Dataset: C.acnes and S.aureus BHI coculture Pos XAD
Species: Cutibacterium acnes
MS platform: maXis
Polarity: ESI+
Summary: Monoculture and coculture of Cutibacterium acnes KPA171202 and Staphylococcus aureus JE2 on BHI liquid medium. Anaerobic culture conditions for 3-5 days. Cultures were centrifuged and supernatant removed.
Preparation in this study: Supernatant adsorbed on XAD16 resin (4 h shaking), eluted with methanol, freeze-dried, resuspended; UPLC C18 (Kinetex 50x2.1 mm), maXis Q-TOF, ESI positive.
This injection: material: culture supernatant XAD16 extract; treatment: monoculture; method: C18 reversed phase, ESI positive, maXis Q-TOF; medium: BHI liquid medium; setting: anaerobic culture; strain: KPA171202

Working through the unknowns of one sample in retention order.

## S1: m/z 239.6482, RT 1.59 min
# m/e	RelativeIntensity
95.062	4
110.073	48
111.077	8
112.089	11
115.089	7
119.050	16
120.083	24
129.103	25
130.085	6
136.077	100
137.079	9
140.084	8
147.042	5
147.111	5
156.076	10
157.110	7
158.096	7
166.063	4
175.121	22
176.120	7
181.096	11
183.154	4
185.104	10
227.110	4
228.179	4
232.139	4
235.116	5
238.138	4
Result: Unknown.

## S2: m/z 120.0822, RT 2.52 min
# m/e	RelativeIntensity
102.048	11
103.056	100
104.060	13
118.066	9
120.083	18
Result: Precursor loses NH3 to 103.056. Low-mass fragments fit 118.066 C8H8N+.

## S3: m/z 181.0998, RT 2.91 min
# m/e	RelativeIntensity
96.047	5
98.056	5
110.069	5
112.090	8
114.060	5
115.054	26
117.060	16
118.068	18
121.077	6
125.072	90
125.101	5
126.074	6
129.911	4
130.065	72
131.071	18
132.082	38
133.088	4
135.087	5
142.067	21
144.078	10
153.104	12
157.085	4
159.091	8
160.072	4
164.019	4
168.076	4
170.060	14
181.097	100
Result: Low-mass fragments fit 121.077 C7H9N2+, 115.054 C9H7+.

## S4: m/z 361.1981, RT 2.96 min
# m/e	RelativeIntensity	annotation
110.070	28
112.088	23	C5H10N3+
115.088	18	C5H11N2O+
120.083	22
129.103	33	C6H13N2O+
130.065	15	C9H8N+
136.078	18
140.084	17
141.106	12
152.058	14	C7H8N2O2+•
153.041	12	C5H5N4O2+
157.113	18
158.093	15	C6H12N3O2+
159.091	27
159.112	14
169.095	14
175.120	100	C6H15N4O2+
181.099	37
188.071	38	C11H10NO2+
201.122	13
205.099	13	C11H13N2O2+
210.112	11	C9H14N4O2+•
215.083	12	C12H11N2O2+
229.084	16	C10H9N6O+
282.123	13	C14H14N6O+•
301.161	13
344.175	28
361.199	40	C17H25N6O3+ (precursor)
Result: Best ion formula, uncertain: C17H25N6O3+. Confidence 0.61.
Chance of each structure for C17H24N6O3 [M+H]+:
0.37 tryptophylarginine, NC(N)=NCCCC(NC(=O)C(N)Cc1c[nH]c2ccccc12)C(=O)O
0.17 N=C(N)NCCCC(N)C(=O)NC(Cc1c[nH]c2ccccc12)C(=O)O
0.46 none of these

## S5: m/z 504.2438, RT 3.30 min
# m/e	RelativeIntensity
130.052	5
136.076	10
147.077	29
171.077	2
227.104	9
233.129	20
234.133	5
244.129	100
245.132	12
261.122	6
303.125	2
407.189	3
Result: Ion C24H34N5O7+, likely [M+H]+ of C24H33N5O7; structure open.

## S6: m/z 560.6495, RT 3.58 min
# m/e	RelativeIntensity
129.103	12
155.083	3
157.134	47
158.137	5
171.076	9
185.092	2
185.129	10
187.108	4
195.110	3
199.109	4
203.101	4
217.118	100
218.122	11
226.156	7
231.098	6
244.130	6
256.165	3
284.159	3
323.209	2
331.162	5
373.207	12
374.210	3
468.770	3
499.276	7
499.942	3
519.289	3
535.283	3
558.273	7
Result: Low-mass fragments fit 171.076 C7H11N2O3+, 157.134 C8H17N2O+, 129.103 C6H13N2O+.

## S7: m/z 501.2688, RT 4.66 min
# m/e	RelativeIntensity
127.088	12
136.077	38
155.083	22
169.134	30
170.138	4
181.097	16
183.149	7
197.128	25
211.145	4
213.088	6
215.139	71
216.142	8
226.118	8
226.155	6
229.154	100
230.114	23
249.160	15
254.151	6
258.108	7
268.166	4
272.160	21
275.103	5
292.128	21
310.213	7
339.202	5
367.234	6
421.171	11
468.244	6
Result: Low-mass fragments fit 169.134 C9H17N2O+, 136.077 C8H10NO+.

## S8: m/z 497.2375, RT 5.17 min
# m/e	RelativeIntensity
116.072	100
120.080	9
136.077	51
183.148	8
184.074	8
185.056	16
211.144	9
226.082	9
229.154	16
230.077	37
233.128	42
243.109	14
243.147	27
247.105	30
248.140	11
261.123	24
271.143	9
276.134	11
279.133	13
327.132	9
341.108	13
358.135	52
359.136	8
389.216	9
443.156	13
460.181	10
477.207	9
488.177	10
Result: Low-mass fragments fit 136.077 C8H10NO+.

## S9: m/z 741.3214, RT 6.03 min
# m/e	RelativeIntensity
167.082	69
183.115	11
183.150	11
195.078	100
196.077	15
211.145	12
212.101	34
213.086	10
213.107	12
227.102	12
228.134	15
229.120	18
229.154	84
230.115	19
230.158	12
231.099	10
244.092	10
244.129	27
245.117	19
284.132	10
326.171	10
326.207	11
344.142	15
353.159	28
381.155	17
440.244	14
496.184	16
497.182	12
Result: Low-mass fragments fit 167.082 C8H11N2O2+.

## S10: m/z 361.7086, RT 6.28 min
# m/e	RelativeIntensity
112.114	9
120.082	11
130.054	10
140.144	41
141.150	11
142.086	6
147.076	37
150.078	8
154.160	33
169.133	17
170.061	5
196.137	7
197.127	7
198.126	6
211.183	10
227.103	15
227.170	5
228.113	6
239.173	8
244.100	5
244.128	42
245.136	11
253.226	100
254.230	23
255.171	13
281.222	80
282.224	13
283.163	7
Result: Low-mass fragments fit 154.160 C10H20N+, 150.078 C6H8N5+, 147.076 C5H11N2O3+, 142.086 C7H12NO2+, 140.144 C9H18N+.

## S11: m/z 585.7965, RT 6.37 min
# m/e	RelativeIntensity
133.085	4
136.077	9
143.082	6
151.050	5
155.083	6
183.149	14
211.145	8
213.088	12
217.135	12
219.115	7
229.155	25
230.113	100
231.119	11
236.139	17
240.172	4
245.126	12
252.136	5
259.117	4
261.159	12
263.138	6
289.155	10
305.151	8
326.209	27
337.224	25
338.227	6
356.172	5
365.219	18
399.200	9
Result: Low-mass fragments fit 143.082 C6H11N2O2+, 136.077 C8H10NO+.

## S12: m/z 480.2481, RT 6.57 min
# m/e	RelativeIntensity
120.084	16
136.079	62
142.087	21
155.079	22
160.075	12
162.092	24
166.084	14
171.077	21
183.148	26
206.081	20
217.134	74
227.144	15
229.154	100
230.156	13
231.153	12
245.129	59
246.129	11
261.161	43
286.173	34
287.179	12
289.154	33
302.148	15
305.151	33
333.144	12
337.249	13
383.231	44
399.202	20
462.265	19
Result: Low-mass fragments fit 171.077 C7H11N2O3+, 142.087 C7H12NO2+.

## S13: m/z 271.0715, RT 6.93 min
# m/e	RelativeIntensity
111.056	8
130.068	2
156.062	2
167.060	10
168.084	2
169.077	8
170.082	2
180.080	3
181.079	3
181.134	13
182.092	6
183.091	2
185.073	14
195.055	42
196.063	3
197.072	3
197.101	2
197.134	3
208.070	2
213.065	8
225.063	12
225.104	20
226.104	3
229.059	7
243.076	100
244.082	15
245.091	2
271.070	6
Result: Best ion formula, uncertain: C14H11N2O4+. This scan alone may not settle the call.

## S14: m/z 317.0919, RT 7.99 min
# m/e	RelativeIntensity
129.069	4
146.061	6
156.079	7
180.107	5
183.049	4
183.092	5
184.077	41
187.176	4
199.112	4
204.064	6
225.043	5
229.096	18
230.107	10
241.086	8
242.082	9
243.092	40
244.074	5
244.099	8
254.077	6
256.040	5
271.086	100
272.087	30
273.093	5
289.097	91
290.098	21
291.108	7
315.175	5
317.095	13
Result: Precursor loses CO to 289.097, C2H2O3 to 243.092.

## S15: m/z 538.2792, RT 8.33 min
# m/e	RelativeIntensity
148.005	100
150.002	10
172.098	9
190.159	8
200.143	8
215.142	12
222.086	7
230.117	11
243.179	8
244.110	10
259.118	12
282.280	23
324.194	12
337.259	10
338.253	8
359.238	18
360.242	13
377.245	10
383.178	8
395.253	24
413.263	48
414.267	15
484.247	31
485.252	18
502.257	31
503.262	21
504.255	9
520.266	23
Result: The ion is C26H45NNaO7S+.

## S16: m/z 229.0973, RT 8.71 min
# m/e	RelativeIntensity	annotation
99.012	4
113.035	4	C4H5N2O2+
118.065	5	C8H8N+
139.098	4
146.058	8
148.089	6
157.067	4
161.014	4
166.071	4
168.069	5
170.059	4
183.092	100	C12H11N2+
184.097	15
194.964	4
216.112	4
227.126	4
229.098	7	C13H13N2O2+ (precursor)
Result: Best ion formula, uncertain: C13H13N2O2+. The call may need more than this one scan. Confidence 0.69.
Chance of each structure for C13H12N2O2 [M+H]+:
0.38 CC1=NC(C(=O)O)Cc2c1[nH]c1ccccc21
0.62 none of these

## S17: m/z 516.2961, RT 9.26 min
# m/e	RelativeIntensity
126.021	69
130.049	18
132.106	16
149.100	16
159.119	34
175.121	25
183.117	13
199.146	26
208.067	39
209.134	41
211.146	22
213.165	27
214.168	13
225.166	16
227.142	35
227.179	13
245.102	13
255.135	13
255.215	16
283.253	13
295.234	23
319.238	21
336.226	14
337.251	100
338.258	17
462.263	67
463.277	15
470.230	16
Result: Best ion formula, uncertain: C26H46NO7S+.

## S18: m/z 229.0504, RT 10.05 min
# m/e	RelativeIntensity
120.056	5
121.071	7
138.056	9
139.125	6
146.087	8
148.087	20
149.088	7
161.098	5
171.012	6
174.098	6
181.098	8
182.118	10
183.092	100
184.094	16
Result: Low-mass fragments fit 148.087 C8H10N3+, 138.056 C7H8NO2+.

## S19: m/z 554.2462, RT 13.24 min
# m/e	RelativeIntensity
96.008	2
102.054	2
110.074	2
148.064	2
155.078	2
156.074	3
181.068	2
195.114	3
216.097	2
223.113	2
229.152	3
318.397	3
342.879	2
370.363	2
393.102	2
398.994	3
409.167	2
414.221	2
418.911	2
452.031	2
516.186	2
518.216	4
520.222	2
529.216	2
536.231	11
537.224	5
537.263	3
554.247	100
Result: Precursor loses NH3 to 537.224. Low-mass fragments fit 96.008 C4H2NO2+.
